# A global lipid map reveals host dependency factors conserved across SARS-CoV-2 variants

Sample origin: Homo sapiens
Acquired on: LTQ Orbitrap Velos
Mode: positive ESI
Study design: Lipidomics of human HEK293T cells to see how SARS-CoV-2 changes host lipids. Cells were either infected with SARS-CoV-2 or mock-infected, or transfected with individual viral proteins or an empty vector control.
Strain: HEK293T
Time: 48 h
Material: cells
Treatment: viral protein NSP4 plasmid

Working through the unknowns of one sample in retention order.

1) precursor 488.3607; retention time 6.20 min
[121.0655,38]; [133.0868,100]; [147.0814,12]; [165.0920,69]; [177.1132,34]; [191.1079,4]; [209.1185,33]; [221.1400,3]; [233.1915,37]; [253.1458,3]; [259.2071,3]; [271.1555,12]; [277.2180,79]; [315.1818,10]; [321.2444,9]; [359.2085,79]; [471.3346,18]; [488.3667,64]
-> [M+NH4]+ of C26H46O7, probably CC(C)(C)CC(C)(C)c1ccc(OCCOCCOCCOCCOCCOCCO)cc1. (p = 0.73).
Possible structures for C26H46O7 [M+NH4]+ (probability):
- CC(C)(C)CC(C)(C)c1ccc(OCCOCCOCCOCCOCCOCCO)cc1 0.73
- none of these 0.27
Assigned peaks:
- 488.3667 C26H50NO7+ precursor
- 471.3346 C26H47O7+ loss of NH3
- 359.2085 C18H31O7+
- 315.1818 C16H27O6+
- 271.1555 C14H23O5+
- 233.1915 C16H25O+
- 209.1185 C12H17O3+
- 191.1079 C12H15O2+
- 165.0920 C10H13O2+
- 147.0814 C10H11O+
- 121.0655 C8H9O+

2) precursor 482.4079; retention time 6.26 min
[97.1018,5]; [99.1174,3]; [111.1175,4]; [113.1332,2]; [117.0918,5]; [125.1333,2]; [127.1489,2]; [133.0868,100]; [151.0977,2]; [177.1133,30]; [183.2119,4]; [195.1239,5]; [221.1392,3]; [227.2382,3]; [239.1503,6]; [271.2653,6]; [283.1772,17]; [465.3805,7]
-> Ion C25H56NO7+, likely [M+NH4]+ of C25H52O7; structure open. (p = 0.86).
Possible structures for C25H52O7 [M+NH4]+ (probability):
- CCCCCCCCCCCCCOCCOCCOCCOCCOCCOCCO 0.15
- CCCCCCCCCCCC(C)OCCOCCOCCOCCOCCOCCO (in silico) 0.08
- none of these 0.77
Assigned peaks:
- 465.3805 C25H53O7+ loss of NH3
- 283.1772 C12H27O7+
- 239.1503 C10H23O6+
- 195.1239 C8H19O5+
- 117.0918 C6H13O2+
- 111.1175 C8H15+
- 97.1018 C7H13+

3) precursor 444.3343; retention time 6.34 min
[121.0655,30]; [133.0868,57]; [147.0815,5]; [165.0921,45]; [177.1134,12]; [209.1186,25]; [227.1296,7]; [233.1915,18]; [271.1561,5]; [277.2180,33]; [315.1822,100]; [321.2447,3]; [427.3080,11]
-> [M+NH4]+ of C24H42O6, probably CC(C)(C)CC(C)(C)c1ccc(OCCOCCOCCOCCOCCO)cc1. Likely class: Benzene and substituted derivatives. (p = 0.71).
Possible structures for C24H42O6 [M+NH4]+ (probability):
- CC(C)(C)CC(C)(C)c1ccc(OCCOCCOCCOCCOCCO)cc1 0.71
- CCCCCC(C)(C)c1ccc(OCCOCCOCCOCCOCCO)cc1 0.04
- none of these 0.25
Assigned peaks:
- 427.3080 C24H43O6+ loss of NH3
- 315.1822 C16H27O6+
- 271.1561 C14H23O5+
- 233.1915 C16H25O+
- 227.1296 C12H19O4+
- 209.1186 C12H17O3+
- 165.0921 C10H13O2+
- 147.0815 C10H11O+
- 121.0655 C8H9O+

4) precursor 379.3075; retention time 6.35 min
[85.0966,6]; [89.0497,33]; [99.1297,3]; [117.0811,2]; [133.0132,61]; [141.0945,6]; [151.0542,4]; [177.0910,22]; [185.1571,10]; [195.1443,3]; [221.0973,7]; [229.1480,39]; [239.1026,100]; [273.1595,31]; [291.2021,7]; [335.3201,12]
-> Composition C20H43O6+; not identified further. A better scan would help confirm this. Some main peaks are unassigned, so the spectrum may be mixed.

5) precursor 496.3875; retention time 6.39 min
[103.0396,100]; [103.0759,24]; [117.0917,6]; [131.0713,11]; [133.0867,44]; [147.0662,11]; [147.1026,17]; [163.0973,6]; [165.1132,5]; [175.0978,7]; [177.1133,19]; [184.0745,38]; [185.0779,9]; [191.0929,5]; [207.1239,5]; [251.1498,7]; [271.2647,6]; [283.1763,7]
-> Low-mass fragments fit 165.1132 C7H17O4+, 163.0973 C7H15O4+, 147.1026 C7H15O3+, 147.0662 C6H11O4+, 133.0867 C6H13O3+, 131.0713 C6H11O3+, 117.0917 C6H13O2+, 103.0759 C5H11O2+, 103.0396 C4H7O3+.

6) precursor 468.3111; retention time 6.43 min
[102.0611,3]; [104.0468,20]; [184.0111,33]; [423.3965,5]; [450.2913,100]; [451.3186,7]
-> Tentative composition C22H47NO7P+. Some main peaks are unassigned, so the spectrum may be mixed.

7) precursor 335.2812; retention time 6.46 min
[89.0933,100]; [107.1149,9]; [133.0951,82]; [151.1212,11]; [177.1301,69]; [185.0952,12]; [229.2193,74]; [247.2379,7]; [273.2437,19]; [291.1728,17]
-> Composition C18H39O5+; not identified further. A better scan would help confirm this. Some main peaks are unassigned, so the spectrum may be mixed.

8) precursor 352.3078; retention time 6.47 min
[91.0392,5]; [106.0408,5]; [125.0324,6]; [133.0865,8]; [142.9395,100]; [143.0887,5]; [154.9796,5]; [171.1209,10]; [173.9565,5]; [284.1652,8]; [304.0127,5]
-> Composition C18H42NO5+; not identified further. This ion alone may not settle the call. Some main peaks are unassigned, so the spectrum may be mixed.

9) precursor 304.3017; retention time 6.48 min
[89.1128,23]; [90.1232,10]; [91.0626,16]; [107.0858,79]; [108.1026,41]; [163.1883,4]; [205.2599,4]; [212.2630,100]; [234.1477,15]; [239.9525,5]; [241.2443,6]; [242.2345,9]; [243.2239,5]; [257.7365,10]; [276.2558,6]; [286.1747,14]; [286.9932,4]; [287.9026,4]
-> Tentative composition C21H38N+. A better scan would help confirm this. Some main peaks are unassigned, so the spectrum may be mixed.

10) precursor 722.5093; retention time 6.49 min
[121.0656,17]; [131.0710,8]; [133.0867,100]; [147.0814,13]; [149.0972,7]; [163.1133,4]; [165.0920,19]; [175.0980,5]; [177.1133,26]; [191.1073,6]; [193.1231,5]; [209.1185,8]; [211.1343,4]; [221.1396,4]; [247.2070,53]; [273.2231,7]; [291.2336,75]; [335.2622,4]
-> Tentatively CCCCCCCCCc1ccc(OCCOCCOCCOCCOCCOCCOCCOCCOCCOCCOCCO)cc1 or a related isomer (C37H68O12, [M+NH4]+). Likely class: Phenol ethers. (p = 0.53).
Possible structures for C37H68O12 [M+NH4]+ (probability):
- CCCCCCCCCc1ccc(OCCOCCOCCOCCOCCOCCOCCOCCOCCOCCOCCO)cc1 0.39
- CCCCCCC(C)(C)c1ccc(OCCOCCOCCOCCOCCOCCOCCOCCOCCOCCOCCO)cc1 0.05
- CCC(C)CCC(CC)c1ccc(OCCOCCOCCOCCOCCOCCOCCOCCOCCOCCOCCO)cc1 0.05
- CCCCCC(C)(CC)c1ccc(OCCOCCOCCOCCOCCOCCOCCOCCOCCOCCOCCO)cc1 0.04
- none of these 0.47
Assigned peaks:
- 291.2336 C19H31O2+
- 273.2231 C19H29O+
- 247.2070 C17H27O+
- 221.1396 C10H21O5+
- 209.1185 C12H17O3+
- 193.1231 C12H17O2+
- 191.1073 C12H15O2+
- 177.1133 C8H17O4+
- 175.0980 C8H15O4+
- 165.0920 C10H13O2+
- 163.1133 C11H15O+
- 149.0972 C10H13O+
- 147.0814 C10H11O+
- 133.0867 C6H13O3+
- 131.0710 C6H11O3+
- 121.0656 C8H9O+

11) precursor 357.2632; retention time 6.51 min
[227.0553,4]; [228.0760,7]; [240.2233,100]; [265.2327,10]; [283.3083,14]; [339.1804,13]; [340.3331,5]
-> Composition C18H38NaO5+; not identified further. This ion alone may not settle the call. Some main peaks are unassigned, so the spectrum may be mixed.

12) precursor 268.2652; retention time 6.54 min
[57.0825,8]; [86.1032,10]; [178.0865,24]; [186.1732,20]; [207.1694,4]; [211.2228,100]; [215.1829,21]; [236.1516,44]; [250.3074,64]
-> Tentative composition C17H34NO+. A better scan would help confirm this. Some main peaks are unassigned, so the spectrum may be mixed.

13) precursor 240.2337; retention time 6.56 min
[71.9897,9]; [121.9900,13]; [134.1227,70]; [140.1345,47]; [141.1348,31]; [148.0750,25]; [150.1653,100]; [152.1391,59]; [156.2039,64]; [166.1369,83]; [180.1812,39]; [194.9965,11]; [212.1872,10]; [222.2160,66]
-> Tentative composition C15H30NO+. A better scan would help confirm this. Some main peaks are unassigned, so the spectrum may be mixed.

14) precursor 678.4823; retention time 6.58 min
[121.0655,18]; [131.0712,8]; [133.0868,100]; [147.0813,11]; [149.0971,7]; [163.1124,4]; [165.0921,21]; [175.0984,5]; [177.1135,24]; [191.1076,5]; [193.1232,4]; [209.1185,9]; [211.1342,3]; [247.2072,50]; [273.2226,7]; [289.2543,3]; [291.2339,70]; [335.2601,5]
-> Tentatively CCCCCCCCCc1ccc(OCCOCCOCCOCCOCCOCCOCCOCCOCCOCCO)cc1 or a related isomer (C35H64O11, [M+NH4]+). (p = 0.53).
Possible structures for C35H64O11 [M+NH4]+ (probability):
- CCCCCCCCCc1ccc(OCCOCCOCCOCCOCCOCCOCCOCCOCCOCCO)cc1 0.34
- CC(C)CC(C)CC(C)c1ccc(OCCOCCOCCOCCOCCOCCOCCOCCOCCOCCO)cc1 0.06
- CCC(C)CCC(CC)c1ccc(OCCOCCOCCOCCOCCOCCOCCOCCOCCOCCO)cc1 0.06
- CCCCCCC(C)(C)c1ccc(OCCOCCOCCOCCOCCOCCOCCOCCOCCOCCO)cc1 0.04
- CC(C)CCCCCCc1ccc(OCCOCCOCCOCCOCCOCCOCCOCCOCCOCCO)cc1 0.03
- none of these 0.47
Assigned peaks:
- 335.2601 C21H35O3+
- 291.2339 C19H31O2+
- 273.2226 C19H29O+
- 247.2072 C17H27O+
- 209.1185 C12H17O3+
- 191.1076 C12H15O2+
- 177.1135 C8H17O4+
- 175.0984 C8H15O4+
- 165.0921 C10H13O2+
- 149.0971 C10H13O+
- 147.0813 C10H11O+
- 133.0868 C6H13O3+
- 131.0712 C6H11O3+
- 121.0655 C8H9O+

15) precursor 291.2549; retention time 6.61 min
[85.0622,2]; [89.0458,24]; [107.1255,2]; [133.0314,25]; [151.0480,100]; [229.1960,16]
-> Composition C16H35O4+; not identified further. A better scan would help confirm this. Some main peaks are unassigned, so the spectrum may be mixed.

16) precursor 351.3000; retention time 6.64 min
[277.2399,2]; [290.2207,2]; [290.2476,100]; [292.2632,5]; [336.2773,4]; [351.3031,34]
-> Tentative composition C19H40N2NaO2+. (p = 0.68).
Possible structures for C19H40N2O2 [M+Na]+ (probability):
- N,N-dimethyl-3-(tetradecanoylamino)propan-1-amine oxide, CCCCCCCCCCCCCC(=O)NCCC[N+](C)(C)[O-] 0.30
- none of these 0.70
Assigned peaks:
- 351.3031 C19H40N2NaO2+ precursor
- 292.2632 C17H35NNaO+ loss of C2H5NO
- 290.2476 C17H33NNaO+ loss of C2H7NO

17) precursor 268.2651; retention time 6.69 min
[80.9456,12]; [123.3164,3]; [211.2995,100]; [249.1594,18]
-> Tentative composition C17H34NO+. A better scan would help confirm this. Some main peaks are unassigned, so the spectrum may be mixed.

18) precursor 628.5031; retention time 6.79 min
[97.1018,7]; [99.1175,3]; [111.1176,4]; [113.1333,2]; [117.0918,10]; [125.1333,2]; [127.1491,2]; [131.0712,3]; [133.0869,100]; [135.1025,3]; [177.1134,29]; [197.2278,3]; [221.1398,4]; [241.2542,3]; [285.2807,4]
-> Tentatively CCCCCCCCCCCCCCOCCOCCOCCOCCOCCOCCOCCOCCOCCO or a related isomer (C32H66O10, [M+NH4]+). (p = 0.50).
Possible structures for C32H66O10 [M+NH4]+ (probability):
- CCCCCCCCCCCCCCOCCOCCOCCOCCOCCOCCOCCOCCOCCO 0.31
- none of these 0.69
Assigned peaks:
- 221.1398 C10H21O5+
- 177.1134 C8H17O4+
- 133.0869 C6H13O3+
- 117.0918 C6H13O2+
- 111.1176 C8H15+
- 97.1018 C7H13+

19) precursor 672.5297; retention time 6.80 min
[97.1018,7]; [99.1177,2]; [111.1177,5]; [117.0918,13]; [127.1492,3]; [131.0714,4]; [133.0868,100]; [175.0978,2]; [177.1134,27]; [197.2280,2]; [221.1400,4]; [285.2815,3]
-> Tentatively CCCCCCCCCCCCCCOCCOCCOCCOCCOCCOCCOCCOCCOCCOCCO or a related isomer (C34H70O11, [M+NH4]+). Likely class: Organooxygen compounds. (p = 0.52).
Possible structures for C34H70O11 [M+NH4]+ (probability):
- CCCCCCCCCCCCCCOCCOCCOCCOCCOCCOCCOCCOCCOCCOCCO 0.30
- none of these 0.70
Assigned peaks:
- 221.1400 C10H21O5+
- 177.1134 C8H17O4+
- 133.0868 C6H13O3+
- 117.0918 C6H13O2+
- 111.1177 C8H15+
- 97.1018 C7H13+

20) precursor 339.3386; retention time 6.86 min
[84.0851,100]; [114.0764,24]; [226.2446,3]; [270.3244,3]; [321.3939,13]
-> Composition C21H43N2O+; not identified further. A better scan would help confirm this. Some main peaks are unassigned, so the spectrum may be mixed.

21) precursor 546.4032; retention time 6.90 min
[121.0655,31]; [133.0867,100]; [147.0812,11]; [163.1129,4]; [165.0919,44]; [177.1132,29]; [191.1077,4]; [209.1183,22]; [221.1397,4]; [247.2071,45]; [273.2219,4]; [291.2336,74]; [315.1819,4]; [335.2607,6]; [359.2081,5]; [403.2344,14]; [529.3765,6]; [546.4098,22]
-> Tentatively CCCCCCCCCc1ccc(OCCOCCOCCOCCOCCOCCOCCO)cc1 or a related isomer (C29H52O8, [M+NH4]+). (p = 0.51).
Possible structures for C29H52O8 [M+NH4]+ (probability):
- CCCCCCCCCc1ccc(OCCOCCOCCOCCOCCOCCOCCO)cc1 0.21
- CCCCCCC(C)(C)c1ccc(OCCOCCOCCOCCOCCOCCOCCO)cc1 0.17
- none of these 0.62
Assigned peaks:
- 546.4098 C29H56NO8+ precursor
- 529.3765 C29H53O8+ loss of NH3
- 403.2344 C20H35O8+
- 359.2081 C18H31O7+
- 315.1819 C16H27O6+
- 291.2336 C19H31O2+
- 247.2071 C17H27O+
- 209.1183 C12H17O3+
- 191.1077 C12H15O2+
- 165.0919 C10H13O2+
- 147.0812 C10H11O+
- 121.0655 C8H9O+

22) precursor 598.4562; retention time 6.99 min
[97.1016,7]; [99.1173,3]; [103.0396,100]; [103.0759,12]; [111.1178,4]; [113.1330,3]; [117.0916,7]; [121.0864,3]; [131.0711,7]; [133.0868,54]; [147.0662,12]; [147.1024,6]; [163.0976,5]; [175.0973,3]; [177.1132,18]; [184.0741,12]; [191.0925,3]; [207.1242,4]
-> Ion C30H64NO10+, likely [M+NH4]+ of C30H60O10; structure open. (p = 0.87).
Possible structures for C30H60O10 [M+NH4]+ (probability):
- CCCCCCCCCCCCCCOCCOCCOCCOCCOCCOCCOCCOCC(=O)O 0.13
- CCCCCCCCCCCCCCOC(=O)COCCOCCOCCOCCOCCOCCOCCO (in silico) 0.06
- CCCCCCCCCCOCCOCCOCCOCCOCCOCCOCCOCC(=O)OC(C)(C)C 0.05
- none of these 0.76
Assigned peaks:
- 207.1242 C9H19O5+
- 184.0741 C9H12O4+•
- 177.1132 C8H17O4+
- 163.0976 C7H15O4+
- 147.1024 C7H15O3+
- 147.0662 C6H11O4+
- 133.0868 C6H13O3+
- 131.0711 C6H11O3+
- 117.0916 C6H13O2+
- 103.0759 C5H11O2+
- 103.0396 C4H7O3+
- 97.1016 C7H13+

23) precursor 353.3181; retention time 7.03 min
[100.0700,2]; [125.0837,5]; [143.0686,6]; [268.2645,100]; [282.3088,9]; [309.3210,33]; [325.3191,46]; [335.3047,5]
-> Tentative composition C21H41N2O2+. (p = 0.88).
Assigned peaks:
- 268.2645 C17H34NO+ loss of C4H7NO

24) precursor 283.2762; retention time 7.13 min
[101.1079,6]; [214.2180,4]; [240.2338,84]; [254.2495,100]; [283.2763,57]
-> Ion C17H35N2O+, likely [M+H]+ of C17H34N2O; structure open. (p = 0.88).
Possible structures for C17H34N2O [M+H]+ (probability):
- 1-(1,4-diazepan-1-yl)dodecan-1-one, CCCCCCCCCCCC(=O)N1CCCNCC1 0.10
- N-methyl-N-pyrrolidin-3-yldodecanamide, CCCCCCCCCCCC(=O)N(C)C1CCNC1 0.04
- none of these 0.86
Assigned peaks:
- 283.2763 C17H35N2O+ precursor
- 254.2495 C16H32NO+ loss of CH3N
- 240.2338 C15H30NO+ loss of C2H5N
- 214.2180 C13H28NO+ loss of C4H7N
- 101.1079 C5H13N2+

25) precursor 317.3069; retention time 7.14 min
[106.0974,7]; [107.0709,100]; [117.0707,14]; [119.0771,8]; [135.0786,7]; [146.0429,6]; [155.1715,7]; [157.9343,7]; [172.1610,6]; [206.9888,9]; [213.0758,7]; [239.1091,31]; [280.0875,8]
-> Composition C19H41O3+; not identified further. A better scan would help confirm this. (p = 0.97).
Assigned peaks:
- 107.0709 C4H11O3+
